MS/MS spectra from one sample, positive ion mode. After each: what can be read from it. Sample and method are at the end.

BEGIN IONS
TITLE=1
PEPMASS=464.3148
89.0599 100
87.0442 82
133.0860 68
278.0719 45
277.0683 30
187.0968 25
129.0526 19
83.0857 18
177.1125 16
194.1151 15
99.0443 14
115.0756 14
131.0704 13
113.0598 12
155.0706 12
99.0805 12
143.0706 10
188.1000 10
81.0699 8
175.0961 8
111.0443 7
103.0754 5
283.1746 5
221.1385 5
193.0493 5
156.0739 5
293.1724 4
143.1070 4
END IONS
Small ions: 155.0706 C8H11O3+, 143.0706 C7H11O3+, 133.0860 C6H13O3+, 131.0704 C6H11O3+, 115.0756 C6H11O2+, 113.0598 C6H9O2+, 111.0443 C6H7O2+, 103.0754 C5H11O2+, 99.0805 C6H11O+, 99.0443 C5H7O2+, 89.0599 C4H9O2+, 87.0442 C4H7O2+, 83.0857 C6H11+, 81.0699 C6H9+. Ranked ion formulas (unconfirmed): C23H47NO6P+, score 0.16. RT = 7.9 min

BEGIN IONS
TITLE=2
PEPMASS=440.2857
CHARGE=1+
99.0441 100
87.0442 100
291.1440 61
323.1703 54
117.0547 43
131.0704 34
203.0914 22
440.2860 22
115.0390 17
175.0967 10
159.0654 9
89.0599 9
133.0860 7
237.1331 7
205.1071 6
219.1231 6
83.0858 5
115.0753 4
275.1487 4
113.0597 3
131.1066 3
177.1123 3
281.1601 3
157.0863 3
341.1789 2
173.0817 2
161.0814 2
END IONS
Tentative composition C20H42NO9+. RT = 7.5 min.
Fragment ions: 83.0858 = C6H11+ | 87.0442 = C4H7O2+ | 89.0599 = C4H9O2+ | 99.0441 = C5H7O2+ | 115.0390 = C5H7O3+ | 115.0753 = C6H11O2+ | 117.0547 = C5H9O3+ | 131.0704 = C6H11O3+ | 133.0860 = C6H13O3+ | 159.0654 = C7H11O4+ | 175.0967 = C8H15O4+ | 203.0914 = C9H15O5+ | 205.1071 = C9H17O5+ | 219.1231 = C10H19O5+ | 237.1331 = C10H21O6+ | 323.1703 = C14H27O8+ | 440.2860 = C20H42NO9+ (precursor)

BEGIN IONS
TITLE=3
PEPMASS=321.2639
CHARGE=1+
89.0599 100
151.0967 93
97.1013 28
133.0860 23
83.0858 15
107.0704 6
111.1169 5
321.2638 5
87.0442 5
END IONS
C17H37O5+; most likely C17H36O5 as [M+H]+. No structure assigned. Class: Organooxygen compounds. RT = 8.3 min.
Fragment ions: 83.0858 = C6H11+ | 87.0442 = C4H7O2+ | 97.1013 = C7H13+ | 107.0704 = C4H11O3+ | 111.1169 = C8H15+ | 151.0967 = C6H15O4+ | 321.2638 = C17H37O5+ (precursor)
Possible structures for C17H36O5 [M+H]+ (probability): 11-[2-[2-(2-hydroxyethoxy)ethoxy]ethoxy]undecan-1-ol, OCCCCCCCCCCCOCCOCCOCCO (6%) | 1-[2-[2-(2-hydroxyethoxy)ethoxy]ethoxy]undecan-2-ol, CCCCCCCCCC(O)COCCOCCOCCO (5%) | other (89%)

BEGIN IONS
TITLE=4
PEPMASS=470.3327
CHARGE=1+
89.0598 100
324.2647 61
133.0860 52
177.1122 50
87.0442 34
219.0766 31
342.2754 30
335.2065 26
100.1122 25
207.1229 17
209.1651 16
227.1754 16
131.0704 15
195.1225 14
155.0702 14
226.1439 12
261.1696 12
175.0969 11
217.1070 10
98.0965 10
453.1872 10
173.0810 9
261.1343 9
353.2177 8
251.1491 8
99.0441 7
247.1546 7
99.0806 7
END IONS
Small ions: 173.0810 C8H13O4+, 155.0702 C8H11O3+, 133.0860 C6H13O3+, 131.0704 C6H11O3+, 100.1122 C6H14N+, 99.0806 C6H11O+, 99.0441 C5H7O2+, 98.0965 C6H12N+, 89.0598 C4H9O2+, 87.0442 C4H7O2+. RT = 7.5 min

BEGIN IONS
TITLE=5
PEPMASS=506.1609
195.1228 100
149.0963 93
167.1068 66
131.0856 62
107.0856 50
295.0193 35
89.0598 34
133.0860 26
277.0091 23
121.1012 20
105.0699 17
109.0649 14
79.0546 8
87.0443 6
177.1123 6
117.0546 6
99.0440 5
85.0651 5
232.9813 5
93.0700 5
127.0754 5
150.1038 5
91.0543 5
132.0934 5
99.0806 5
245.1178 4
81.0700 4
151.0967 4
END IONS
Small ions: 149.0963 C10H13O+, 133.0860 C6H13O3+, 131.0856 C10H11+, 121.1012 C9H13+, 117.0546 C5H9O3+, 109.0649 C7H9O+, 107.0856 C8H11+, 105.0699 C8H9+, 99.0440 C5H7O2+, 89.0598 C4H9O2+, 87.0443 C4H7O2+, 85.0651 C5H9O+, 79.0546 C6H7+. RT = 7.8 min

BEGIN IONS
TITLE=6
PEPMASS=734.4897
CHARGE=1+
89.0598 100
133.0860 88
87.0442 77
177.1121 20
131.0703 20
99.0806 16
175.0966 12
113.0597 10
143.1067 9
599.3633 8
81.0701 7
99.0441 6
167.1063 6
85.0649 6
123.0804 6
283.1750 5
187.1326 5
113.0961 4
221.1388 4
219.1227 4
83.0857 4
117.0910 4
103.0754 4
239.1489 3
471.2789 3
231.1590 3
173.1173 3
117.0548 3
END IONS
Small ions: 143.1067 C8H15O2+, 133.0860 C6H13O3+, 131.0703 C6H11O3+, 123.0804 C8H11O+, 113.0597 C6H9O2+, 99.0806 C6H11O+, 99.0441 C5H7O2+, 89.0598 C4H9O2+, 87.0442 C4H7O2+, 85.0649 C5H9O+, 81.0701 C6H9+. Ranked ion formulas (unconfirmed): C34H72NO15+, score 0.38. RT = 7.8 min

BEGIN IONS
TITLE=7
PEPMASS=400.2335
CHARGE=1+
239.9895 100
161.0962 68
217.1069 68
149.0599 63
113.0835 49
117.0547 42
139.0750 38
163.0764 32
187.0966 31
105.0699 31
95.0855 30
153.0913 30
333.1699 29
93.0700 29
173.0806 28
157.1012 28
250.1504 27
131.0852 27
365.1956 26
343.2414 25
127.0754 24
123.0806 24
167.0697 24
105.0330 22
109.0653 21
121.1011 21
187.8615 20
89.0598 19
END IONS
Precursor loses H2O + NH3 to 365.1956. Small ions: 157.1012 C12H13+, 153.0913 C9H13O2+, 131.0852 C10H11+, 127.0754 C7H11O2+, 123.0806 C8H11O+, 121.1011 C9H13+, 117.0547 C5H9O3+, 109.0653 C7H9O+, 105.0699 C8H9+, 95.0855 C7H11+, 93.0700 C7H9+, 89.0598 C4H9O2+. RT = 8.3 min

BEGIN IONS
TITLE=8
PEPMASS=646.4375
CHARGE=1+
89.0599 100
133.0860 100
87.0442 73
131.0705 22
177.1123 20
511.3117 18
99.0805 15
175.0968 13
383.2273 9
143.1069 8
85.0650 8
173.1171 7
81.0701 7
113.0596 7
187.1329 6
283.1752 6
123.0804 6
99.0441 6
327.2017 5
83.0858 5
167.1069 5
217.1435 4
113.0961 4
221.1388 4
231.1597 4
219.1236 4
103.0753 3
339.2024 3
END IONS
C30H64NO13+; most likely C30H60O13 as [M+NH4]+. No structure assigned. RT = 7.7 min.
Fragment ions: 81.0701 = C6H9+ | 83.0858 = C6H11+ | 85.0650 = C5H9O+ | 87.0442 = C4H7O2+ | 89.0599 = C4H9O2+ | 99.0441 = C5H7O2+ | 99.0805 = C6H11O+ | 113.0596 = C6H9O2+ | 113.0961 = C7H13O+ | 123.0804 = C8H11O+ | 131.0705 = C6H11O3+ | 133.0860 = C6H13O3+ | 143.1069 = C8H15O2+ | 167.1069 = C10H15O2+ | 173.1171 = C9H17O3+ | 175.0968 = C8H15O4+ | 177.1123 = C8H17O4+ | 187.1329 = C10H19O3+ | 217.1435 = C11H21O4+ | 221.1388 = C10H21O5+ | 231.1597 = C12H23O4+ | 283.1752 = C12H27O7+ | 327.2017 = C14H31O8+ | 383.2273 = C17H35O9+
Possible structures for C30H60O13 [M+NH4]+ (probability): C=CCOCCOCCOCCOCCOCCOCCOCCOCCOCCOCCOCCOCCOC(C)C (11%) | OCCOCCOCCOCCOCCOCCOCCOCCOCCOCCOCCOCCOC1CCCCC1 (in silico) (5%) | other (84%)

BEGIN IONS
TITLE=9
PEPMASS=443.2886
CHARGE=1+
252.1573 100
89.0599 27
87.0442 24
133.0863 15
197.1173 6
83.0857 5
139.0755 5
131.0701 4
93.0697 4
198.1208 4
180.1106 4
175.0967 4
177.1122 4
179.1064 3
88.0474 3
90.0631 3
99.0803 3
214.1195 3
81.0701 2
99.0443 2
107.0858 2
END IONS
Tentative composition C21H39N4O6+. This spectrum alone may not be enough to confirm it. RT = 8.0 min.
Fragment ions: 83.0857 = C6H11+ | 87.0442 = C4H7O2+ | 93.0697 = C7H9+ | 131.0701 = C6H11O3+ | 139.0755 = C8H11O2+ | 197.1173 = C11H17O3+

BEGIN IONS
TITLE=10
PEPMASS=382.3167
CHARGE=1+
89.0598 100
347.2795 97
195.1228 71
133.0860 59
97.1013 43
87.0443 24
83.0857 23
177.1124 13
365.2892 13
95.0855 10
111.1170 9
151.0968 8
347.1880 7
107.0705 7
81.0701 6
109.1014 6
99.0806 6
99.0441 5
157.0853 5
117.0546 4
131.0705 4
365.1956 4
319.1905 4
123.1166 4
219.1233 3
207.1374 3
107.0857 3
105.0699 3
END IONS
C19H44NO6+; most likely C19H40O6 as [M+NH4]+. No structure assigned. RT = 8.2 min.
Fragment ions: 81.0701 = C6H9+ | 83.0857 = C6H11+ | 87.0443 = C4H7O2+ | 89.0598 = C4H9O2+ | 95.0855 = C7H11+ | 97.1013 = C7H13+ | 99.0441 = C5H7O2+ | 99.0806 = C6H11O+ | 107.0705 = C4H11O3+ | 109.1014 = C8H13+ | 111.1170 = C8H15+ | 117.0546 = C5H9O3+ | 131.0705 = C6H11O3+ | 133.0860 = C6H13O3+ | 151.0968 = C6H15O4+ | 157.0853 = C8H13O3+ | 177.1124 = C8H17O4+ | 195.1228 = C8H19O5+ | 347.2795 = C19H39O5+ (loss of H2O + NH3) | 365.2892 = C19H41O6+ (loss of NH3)
Possible structures for C19H40O6 [M+NH4]+ (probability): CCCCCCCCCC(O)COCCOCCOCCOCCO (14%) | OCCCCCCCCCCCOCCOCCOCCOCCO (in silico) (4%) | other (82%)

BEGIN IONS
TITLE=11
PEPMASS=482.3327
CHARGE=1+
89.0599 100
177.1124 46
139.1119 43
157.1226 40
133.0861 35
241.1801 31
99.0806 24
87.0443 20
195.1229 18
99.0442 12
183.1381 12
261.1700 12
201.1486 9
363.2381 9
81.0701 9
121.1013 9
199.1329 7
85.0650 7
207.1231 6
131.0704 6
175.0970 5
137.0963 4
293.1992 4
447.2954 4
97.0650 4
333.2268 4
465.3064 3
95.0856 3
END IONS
C23H48NO9+; most likely C23H44O9 as [M+NH4]+. No structure assigned. RT = 8.5 min.
Fragment ions: 81.0701 = C6H9+ | 85.0650 = C5H9O+ | 87.0443 = C4H7O2+ | 89.0599 = C4H9O2+ | 99.0442 = C5H7O2+ | 99.0806 = C6H11O+ | 121.1013 = C9H13+ | 131.0704 = C6H11O3+ | 133.0861 = C6H13O3+ | 137.0963 = C9H13O+ | 139.1119 = C9H15O+ | 157.1226 = C9H17O2+ | 175.0970 = C8H15O4+ | 177.1124 = C8H17O4+ | 183.1381 = C11H19O2+ | 195.1229 = C8H19O5+ | 199.1329 = C11H19O3+ | 201.1486 = C11H21O3+ | 207.1231 = C9H19O5+ | 241.1801 = C14H25O3+ | 261.1700 = C13H25O5+ | 363.2381 = C18H35O7+ | 447.2954 = C23H43O8+ (loss of H2O + NH3)

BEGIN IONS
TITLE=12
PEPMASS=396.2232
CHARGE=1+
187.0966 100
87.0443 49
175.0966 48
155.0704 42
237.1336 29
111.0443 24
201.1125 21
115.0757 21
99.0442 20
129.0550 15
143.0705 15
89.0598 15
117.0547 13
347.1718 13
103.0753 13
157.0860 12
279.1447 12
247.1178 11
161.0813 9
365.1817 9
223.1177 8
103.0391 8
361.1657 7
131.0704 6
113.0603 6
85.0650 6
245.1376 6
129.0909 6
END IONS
Tentative composition C17H34NO9+. RT = 7.5 min.
Fragment ions: 85.0650 = C5H9O+ | 87.0443 = C4H7O2+ | 89.0598 = C4H9O2+ | 99.0442 = C5H7O2+ | 103.0391 = C4H7O3+ | 103.0753 = C5H11O2+ | 111.0443 = C6H7O2+ | 113.0603 = C6H9O2+ | 115.0757 = C6H11O2+ | 117.0547 = C5H9O3+ | 129.0550 = C6H9O3+ | 129.0909 = C7H13O2+ | 131.0704 = C6H11O3+ | 143.0705 = C7H11O3+ | 155.0704 = C8H11O3+ | 157.0860 = C8H13O3+ | 161.0813 = C7H13O4+ | 175.0966 = C8H15O4+ | 187.0966 = C9H15O4+ | 201.1125 = C10H17O4+ | 223.1177 = C9H19O6+ | 237.1336 = C10H21O6+ | 247.1178 = C11H19O6+ | 279.1447 = C12H23O7+ | 347.1718 = C16H27O8+ (loss of CH7NO) | 365.1817 = C16H29O9+ (loss of CH5N)

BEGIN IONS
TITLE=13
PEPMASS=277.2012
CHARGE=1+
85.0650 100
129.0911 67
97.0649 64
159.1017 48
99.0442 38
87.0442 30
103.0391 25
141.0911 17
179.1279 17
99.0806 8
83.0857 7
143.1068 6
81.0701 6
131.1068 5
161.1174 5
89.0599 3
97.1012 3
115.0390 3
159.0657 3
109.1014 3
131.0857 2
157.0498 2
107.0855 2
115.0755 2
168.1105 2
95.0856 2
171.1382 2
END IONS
C14H29O5+; most likely C14H28O5 as [M+H]+. No structure assigned. RT = 8.3 min.
Fragment ions: 81.0701 = C6H9+ | 83.0857 = C6H11+ | 85.0650 = C5H9O+ | 87.0442 = C4H7O2+ | 97.0649 = C6H9O+ | 99.0442 = C5H7O2+ | 99.0806 = C6H11O+ | 103.0391 = C4H7O3+ | 129.0911 = C7H13O2+ | 131.1068 = C7H15O2+ | 141.0911 = C8H13O2+ | 143.1068 = C8H15O2+ | 159.1017 = C8H15O3+ | 161.1174 = C8H17O3+ | 179.1279 = C8H19O4+ (loss of C6H10O)

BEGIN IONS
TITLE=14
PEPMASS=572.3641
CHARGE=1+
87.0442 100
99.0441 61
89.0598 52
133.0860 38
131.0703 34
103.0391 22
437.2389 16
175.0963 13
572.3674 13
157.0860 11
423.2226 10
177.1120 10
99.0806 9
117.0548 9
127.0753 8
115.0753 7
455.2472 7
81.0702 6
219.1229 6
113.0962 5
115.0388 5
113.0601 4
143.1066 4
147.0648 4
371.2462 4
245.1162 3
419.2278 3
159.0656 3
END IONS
Tentative composition C26H54NO12+. RT = 7.7 min.
Fragment ions: 81.0702 = C6H9+ | 87.0442 = C4H7O2+ | 89.0598 = C4H9O2+ | 99.0441 = C5H7O2+ | 99.0806 = C6H11O+ | 103.0391 = C4H7O3+ | 113.0601 = C6H9O2+ | 113.0962 = C7H13O+ | 115.0388 = C5H7O3+ | 115.0753 = C6H11O2+ | 117.0548 = C5H9O3+ | 127.0753 = C7H11O2+ | 131.0703 = C6H11O3+ | 133.0860 = C6H13O3+ | 157.0860 = C8H13O3+ | 175.0963 = C8H15O4+ | 177.1120 = C8H17O4+ | 219.1229 = C10H19O5+ | 572.3674 = C26H54NO12+ (precursor)

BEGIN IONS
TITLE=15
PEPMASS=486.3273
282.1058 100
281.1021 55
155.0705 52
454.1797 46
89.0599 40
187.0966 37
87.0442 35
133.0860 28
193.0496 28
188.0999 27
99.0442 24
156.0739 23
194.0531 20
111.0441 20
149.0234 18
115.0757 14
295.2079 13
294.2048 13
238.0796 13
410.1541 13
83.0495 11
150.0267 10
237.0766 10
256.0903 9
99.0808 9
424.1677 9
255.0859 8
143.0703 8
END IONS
Tentative composition C22H48NO10+. This spectrum alone may not be enough to confirm it. RT = 8.1 min.
Fragment ions: 83.0495 = C5H7O+ | 87.0442 = C4H7O2+ | 89.0599 = C4H9O2+ | 99.0442 = C5H7O2+ | 99.0808 = C6H11O+ | 111.0441 = C6H7O2+ | 115.0757 = C6H11O2+ | 133.0860 = C6H13O3+ | 143.0703 = C7H11O3+ | 149.0234 = C8H5O3+ | 155.0705 = C8H11O3+ | 187.0966 = C9H15O4+ | 193.0496 = C10H9O4+ | 237.0766 = C12H13O5+ | 255.0859 = C12H15O6+

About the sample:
Source given for the study: environmental samples
Mass spectrometer: Q Exactive
Material: reef water dissolved organic matter
Setting: coral reef
Dataset: Moorea2021 Diel PearlJam Recharge
